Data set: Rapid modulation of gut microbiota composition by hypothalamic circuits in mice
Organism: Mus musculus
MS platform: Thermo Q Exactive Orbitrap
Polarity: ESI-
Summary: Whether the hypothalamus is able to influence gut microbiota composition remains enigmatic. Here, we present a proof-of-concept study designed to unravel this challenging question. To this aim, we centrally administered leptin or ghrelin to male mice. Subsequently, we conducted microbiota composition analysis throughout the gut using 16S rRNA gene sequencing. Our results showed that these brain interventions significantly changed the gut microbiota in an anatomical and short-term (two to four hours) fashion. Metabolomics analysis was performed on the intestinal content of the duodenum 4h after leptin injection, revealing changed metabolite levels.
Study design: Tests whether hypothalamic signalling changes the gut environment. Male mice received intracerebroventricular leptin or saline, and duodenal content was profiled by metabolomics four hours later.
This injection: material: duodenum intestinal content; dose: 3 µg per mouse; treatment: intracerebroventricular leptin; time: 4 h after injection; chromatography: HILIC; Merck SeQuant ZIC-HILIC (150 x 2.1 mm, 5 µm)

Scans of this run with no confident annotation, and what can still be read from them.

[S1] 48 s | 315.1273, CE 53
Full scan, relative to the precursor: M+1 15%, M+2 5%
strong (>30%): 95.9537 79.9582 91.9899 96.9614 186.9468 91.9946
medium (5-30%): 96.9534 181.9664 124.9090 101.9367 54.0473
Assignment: Composition C15H23O5S-; not identified further. This scan alone may not settle the call.

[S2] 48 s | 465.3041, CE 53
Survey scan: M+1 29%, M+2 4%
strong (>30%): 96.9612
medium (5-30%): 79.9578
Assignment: [M-H]- of C27H46O4S; probably cholesterol sulfate, CC(C)CCCC(C)C1CCC2C3CC=C4CC(OS(=O)(=O)O)CCC4(C)C3CCC12C or a near isomer. Likely class: Steroids and steroid derivatives. This scan alone may not settle the call. Estimated probability 0.79.
Candidates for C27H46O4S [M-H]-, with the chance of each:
cholesterol sulfate, CC(C)CCCC(C)C1CCC2C3CC=C4CC(OS(=O)(=O)O)CCC4(C)C3CCC12C 46%
other 54%
Fragment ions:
m/z 96.9612 HO4S-

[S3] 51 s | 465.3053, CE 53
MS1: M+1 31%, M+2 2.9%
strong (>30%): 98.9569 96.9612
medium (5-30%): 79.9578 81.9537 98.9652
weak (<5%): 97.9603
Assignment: Best ion formula, uncertain: C27H45O4S-. Much of the strong signal is not assigned to this ion.

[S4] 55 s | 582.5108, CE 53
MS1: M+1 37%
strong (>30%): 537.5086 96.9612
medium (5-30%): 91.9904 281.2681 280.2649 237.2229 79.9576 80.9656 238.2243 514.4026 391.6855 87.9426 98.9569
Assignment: Likely inorganic or metal-containing ion. Estimated probability 0.80.

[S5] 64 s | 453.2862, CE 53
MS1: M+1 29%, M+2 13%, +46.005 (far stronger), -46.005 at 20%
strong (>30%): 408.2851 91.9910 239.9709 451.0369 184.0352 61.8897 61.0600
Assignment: Composition C25H41O7-; not identified further. This scan alone may not settle the call. Much of the strong signal is not assigned to this ion.

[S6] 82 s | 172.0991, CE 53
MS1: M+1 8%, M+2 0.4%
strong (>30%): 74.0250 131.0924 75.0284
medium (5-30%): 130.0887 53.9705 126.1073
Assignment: Losses from the precursor: C2H2O to 130.0887. Small ions: 74.0250 C2H4NO2-. Often a marker: 74.0250 (glycinate); isomers are possible.

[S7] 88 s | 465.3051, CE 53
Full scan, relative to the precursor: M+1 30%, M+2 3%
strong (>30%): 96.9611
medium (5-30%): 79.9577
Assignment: [M-H]- of C27H46O4S; probably cholesterol sulfate, CC(C)CCCC(C)C1CCC2C3CC=C4CC(OS(=O)(=O)O)CCC4(C)C3CCC12C or a near isomer. Likely class: Steroids and steroid derivatives. This scan alone may not settle the call. Estimated probability 0.79.
Candidates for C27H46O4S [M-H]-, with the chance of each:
cholesterol sulfate, CC(C)CCCC(C)C1CCC2C3CC=C4CC(OS(=O)(=O)O)CCC4(C)C3CCC12C 46%
other 54%
Fragment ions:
m/z 96.9611 HO4S-

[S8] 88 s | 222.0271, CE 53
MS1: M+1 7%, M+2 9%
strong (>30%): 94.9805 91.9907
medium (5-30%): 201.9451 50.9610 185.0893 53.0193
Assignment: Likely formula C7H13NO3S2 ([M-H]-, ion C7H12NO3S2-). Likely class: Carboxylic acids and derivatives. This scan alone may not settle the call. Estimated probability 0.78.
Candidates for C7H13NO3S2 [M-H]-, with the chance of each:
2-acetamido-3-(methylsulfanylmethylsulfanyl)propanoic acid, CSCSCC(NC(C)=O)C(=O)O 39%
CCSSCC(NC(C)=O)C(=O)O (in silico) 3%
other 58%
Fragment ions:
m/z 94.9805 CH3O3S-

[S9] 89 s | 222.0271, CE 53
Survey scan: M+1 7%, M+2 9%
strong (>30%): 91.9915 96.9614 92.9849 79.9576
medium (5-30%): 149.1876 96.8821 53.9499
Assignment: Likely inorganic or metal-containing ion. Estimated probability 0.80.

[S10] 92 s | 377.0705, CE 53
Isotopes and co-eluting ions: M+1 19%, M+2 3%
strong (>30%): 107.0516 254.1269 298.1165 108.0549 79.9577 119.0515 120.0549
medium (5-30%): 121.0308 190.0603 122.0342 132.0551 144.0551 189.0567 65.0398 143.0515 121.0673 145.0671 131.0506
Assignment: Likely formula C18H18O7S ([M-H]-, ion C18H17O7S-). Much of the strong signal is not assigned to this ion.

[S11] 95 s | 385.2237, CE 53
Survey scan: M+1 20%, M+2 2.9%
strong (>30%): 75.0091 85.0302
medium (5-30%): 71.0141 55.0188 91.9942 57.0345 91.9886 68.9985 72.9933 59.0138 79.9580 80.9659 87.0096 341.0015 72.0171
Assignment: Best ion formula, uncertain: C20H33O7-. Estimated probability 0.67.
Fragment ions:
m/z 55.0188 C3H3O-
m/z 57.0345 C3H5O-
m/z 59.0138 C2H3O2-
m/z 68.9985 C3HO2-
m/z 71.0141 C3H3O2-
m/z 72.9933 C2HO3-
m/z 75.0091 C2H3O3-
m/z 85.0302 C4H5O2-
m/z 87.0096 C3H3O3-

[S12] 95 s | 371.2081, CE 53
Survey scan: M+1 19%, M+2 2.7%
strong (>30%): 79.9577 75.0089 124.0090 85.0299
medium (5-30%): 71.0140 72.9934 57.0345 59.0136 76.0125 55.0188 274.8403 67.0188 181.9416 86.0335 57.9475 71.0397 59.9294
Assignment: Best ion formula, uncertain: C19H31O7-. This scan alone may not settle the call. Estimated probability 0.69.
Fragment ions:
m/z 55.0188 C3H3O-
m/z 57.0345 C3H5O-
m/z 59.0136 C2H3O2-
m/z 67.0188 C4H3O-
m/z 71.0140 C3H3O2-
m/z 72.9934 C2HO3-
m/z 75.0089 C2H3O3-
m/z 85.0299 C4H5O2-

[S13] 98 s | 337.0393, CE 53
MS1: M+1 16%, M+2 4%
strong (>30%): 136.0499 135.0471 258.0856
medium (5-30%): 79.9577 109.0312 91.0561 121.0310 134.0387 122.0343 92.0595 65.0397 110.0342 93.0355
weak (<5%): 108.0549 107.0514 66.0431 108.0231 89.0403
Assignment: Composition C15H13O7S-; not identified further. This scan alone may not settle the call. Much of the strong signal is not assigned to this ion.

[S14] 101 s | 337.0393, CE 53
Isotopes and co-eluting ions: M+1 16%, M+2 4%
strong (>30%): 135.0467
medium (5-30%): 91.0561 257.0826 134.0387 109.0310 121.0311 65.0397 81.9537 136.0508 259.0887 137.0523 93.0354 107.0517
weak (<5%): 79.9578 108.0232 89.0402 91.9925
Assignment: Likely formula C15H14O7S ([M-H]-, ion C15H13O7S-). Much of the strong signal is not assigned to this ion.

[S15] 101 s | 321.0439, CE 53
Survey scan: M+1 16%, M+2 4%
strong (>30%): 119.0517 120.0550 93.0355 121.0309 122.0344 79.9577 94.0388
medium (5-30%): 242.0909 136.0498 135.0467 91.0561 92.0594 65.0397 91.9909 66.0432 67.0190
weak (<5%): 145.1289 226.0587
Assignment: Likely formula C15H14O6S ([M-H]-, ion C15H13O6S-).

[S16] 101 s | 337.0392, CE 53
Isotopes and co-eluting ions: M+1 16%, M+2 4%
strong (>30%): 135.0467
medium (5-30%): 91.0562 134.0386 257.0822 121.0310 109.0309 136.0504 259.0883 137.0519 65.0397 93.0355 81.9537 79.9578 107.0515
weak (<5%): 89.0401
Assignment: Likely formula C15H14O7S ([M-H]-, ion C15H13O7S-). Much of the strong signal is not assigned to this ion.

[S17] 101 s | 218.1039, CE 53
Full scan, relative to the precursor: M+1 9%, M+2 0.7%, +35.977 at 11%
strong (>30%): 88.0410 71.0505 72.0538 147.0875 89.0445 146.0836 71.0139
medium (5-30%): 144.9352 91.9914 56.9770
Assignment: [M-H]- of C9H17NO5, probably pantothenic acid, CC(C)(CO)C(O)C(=O)NCCC(=O)O.

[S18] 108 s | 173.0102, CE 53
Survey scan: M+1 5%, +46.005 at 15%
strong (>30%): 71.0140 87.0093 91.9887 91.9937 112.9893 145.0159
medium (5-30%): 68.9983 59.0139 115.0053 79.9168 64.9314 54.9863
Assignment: Best ion formula, uncertain: C6H5O6-.

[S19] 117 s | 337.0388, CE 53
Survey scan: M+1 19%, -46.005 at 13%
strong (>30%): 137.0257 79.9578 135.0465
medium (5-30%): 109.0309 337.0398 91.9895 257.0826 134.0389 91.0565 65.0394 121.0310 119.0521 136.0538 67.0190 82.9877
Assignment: Losses from the precursor: SO3 to 257.0826. Small ions: 67.0190 C4H3O-, 65.0394 C5H5-.

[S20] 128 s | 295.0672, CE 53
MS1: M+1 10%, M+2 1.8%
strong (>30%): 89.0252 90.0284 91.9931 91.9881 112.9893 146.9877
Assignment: Best ion formula, uncertain: C10H15O10-. This scan alone may not settle the call. Much of the strong signal is not assigned to this ion.

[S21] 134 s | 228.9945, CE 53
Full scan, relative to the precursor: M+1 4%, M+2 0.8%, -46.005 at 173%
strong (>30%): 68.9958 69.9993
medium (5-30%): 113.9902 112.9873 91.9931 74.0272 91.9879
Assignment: Composition C4H3F6O4-; not identified further. Likely class: Organooxygen compounds. This scan alone may not settle the call. Estimated probability 0.96.
Fragment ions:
m/z 68.9958 CF3-

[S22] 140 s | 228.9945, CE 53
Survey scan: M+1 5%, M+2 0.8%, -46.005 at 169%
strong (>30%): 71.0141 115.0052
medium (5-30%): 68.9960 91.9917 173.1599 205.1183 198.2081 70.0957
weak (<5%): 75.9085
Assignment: Composition C4H3F6O4-; not identified further. Likely class: Organooxygen compounds. This scan alone may not settle the call. Estimated probability 0.94.
Fragment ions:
m/z 68.9960 CF3-
m/z 71.0141 C3H3O2-

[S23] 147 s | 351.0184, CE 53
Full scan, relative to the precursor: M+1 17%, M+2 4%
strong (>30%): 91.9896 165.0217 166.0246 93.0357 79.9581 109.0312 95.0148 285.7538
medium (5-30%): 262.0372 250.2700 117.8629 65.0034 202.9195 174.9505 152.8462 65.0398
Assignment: Composition C15H11O8S-; not identified further. This scan alone may not settle the call.

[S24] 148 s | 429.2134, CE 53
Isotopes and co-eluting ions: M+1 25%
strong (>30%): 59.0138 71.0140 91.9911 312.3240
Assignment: Best ion formula, uncertain: C21H33O9-. This scan alone may not settle the call. Estimated probability 0.77.
Fragment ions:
m/z 59.0138 C2H3O2-
m/z 71.0140 C3H3O2-

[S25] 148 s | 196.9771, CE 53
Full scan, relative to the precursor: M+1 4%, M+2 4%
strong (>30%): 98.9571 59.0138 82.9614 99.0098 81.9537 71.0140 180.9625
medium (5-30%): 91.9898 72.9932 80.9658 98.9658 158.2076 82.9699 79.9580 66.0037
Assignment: Small ions: 72.9932 C2HO3-, 71.0140 C3H3O2-, 59.0138 C2H3O2-.
